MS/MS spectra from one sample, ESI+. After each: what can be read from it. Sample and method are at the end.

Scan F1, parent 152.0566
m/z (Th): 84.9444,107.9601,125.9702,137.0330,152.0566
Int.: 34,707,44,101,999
The ion is C5H6N5O+. Retention time: 16 s.

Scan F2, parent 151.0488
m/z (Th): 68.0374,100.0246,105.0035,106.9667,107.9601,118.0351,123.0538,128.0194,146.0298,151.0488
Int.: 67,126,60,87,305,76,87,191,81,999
Neutral losses: CO to 123.0538. Retention time: 19 s.

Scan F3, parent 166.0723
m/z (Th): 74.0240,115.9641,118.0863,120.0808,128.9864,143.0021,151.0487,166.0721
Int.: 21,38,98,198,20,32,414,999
Best ion formula, uncertain: C6H8N5O+. (p = 0.66). Retention time: 16 s.
Assigned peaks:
- 166.0721 precursor
- 151.0487 C5H5N5O+•
Possible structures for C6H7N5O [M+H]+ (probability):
- 10% 8-methoxy-7H-purin-6-amine, COc1nc2ncnc(N)c2[nH]1
- 7% O6-MeG, COc1nc(N)nc2nc[nH]c12
- 6% 6-methoxy-7H-purin-8-amine, COc1ncnc2nc(N)[nH]c12
- 4% COc1nnc(N)c2nc[nH]c12 (in silico)
- 73% none of these

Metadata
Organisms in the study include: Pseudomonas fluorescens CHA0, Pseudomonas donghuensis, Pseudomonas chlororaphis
Acquired on: Q Exactive HF
Study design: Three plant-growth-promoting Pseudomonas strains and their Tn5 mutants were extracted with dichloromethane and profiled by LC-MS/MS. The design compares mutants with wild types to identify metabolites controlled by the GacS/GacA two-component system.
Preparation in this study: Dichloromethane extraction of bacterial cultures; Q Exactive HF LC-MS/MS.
Extract: dichloromethane
Dataset: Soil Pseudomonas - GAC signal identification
